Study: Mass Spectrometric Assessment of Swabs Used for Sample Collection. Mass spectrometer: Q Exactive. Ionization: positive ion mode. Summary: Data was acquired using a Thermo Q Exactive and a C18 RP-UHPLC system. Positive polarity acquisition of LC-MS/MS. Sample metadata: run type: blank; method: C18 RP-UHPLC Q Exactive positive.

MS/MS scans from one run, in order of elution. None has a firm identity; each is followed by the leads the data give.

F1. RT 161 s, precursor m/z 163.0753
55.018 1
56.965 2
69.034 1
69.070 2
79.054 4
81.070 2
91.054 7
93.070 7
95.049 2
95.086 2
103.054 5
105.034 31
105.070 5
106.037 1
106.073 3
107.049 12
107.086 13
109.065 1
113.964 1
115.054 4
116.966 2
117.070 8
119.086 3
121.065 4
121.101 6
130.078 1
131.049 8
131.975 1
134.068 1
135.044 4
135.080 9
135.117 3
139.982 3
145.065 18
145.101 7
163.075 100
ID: Composition C10H11O2+; not identified further. A better scan would help confirm this.
Assigned peaks: 55.018: C3H3O+ | 69.034: C4H5O+ loss of C6H6O | 79.054: C6H7+ loss of C4H4O2 | 81.070: C6H9+ loss of C4H2O2 | 91.054: C7H7+ loss of C3H4O2 | 93.070: C7H9+ loss of C3H2O2 | 95.049: C6H7O+ loss of C4H4O | 103.054: C8H7+ loss of C2H4O2 | 105.034: C7H5O+ loss of C3H6O | 105.070: C8H9+ loss of C2H2O2 | 107.049: C7H7O+ loss of C3H4O | 107.086: C8H11+ loss of C2O2 | 115.054: C9H7+ loss of CH4O2 | 117.070: C9H9+ loss of CH2O2 | 119.086: C9H11+ loss of CO2 | 121.065: C8H9O+ loss of C2H2O | 131.049: C9H7O+ loss of CH4O | 135.044: C8H7O2+ loss of C2H4 | 135.080: C9H11O+ loss of CO | 145.065: C10H9O+ loss of H2O | 163.075: precursor

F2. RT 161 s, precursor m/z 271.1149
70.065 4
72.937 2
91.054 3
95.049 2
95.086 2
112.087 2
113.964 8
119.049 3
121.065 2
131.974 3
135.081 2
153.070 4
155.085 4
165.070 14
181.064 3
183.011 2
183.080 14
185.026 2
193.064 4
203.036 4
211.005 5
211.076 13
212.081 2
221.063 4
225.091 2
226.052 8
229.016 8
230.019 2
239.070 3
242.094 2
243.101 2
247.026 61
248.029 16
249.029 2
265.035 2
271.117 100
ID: Tentative composition C11H20NaO6+. This ion alone may not settle the call. Some main peaks are unassigned, so the spectrum may be mixed.

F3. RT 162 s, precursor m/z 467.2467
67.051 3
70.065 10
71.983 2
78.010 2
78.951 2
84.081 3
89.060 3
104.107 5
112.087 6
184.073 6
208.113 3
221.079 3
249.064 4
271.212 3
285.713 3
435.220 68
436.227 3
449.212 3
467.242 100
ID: Precursor loses CH4O to 435.220. Small ions: 104.107 C5H14NO+, 70.065 C4H8N+.
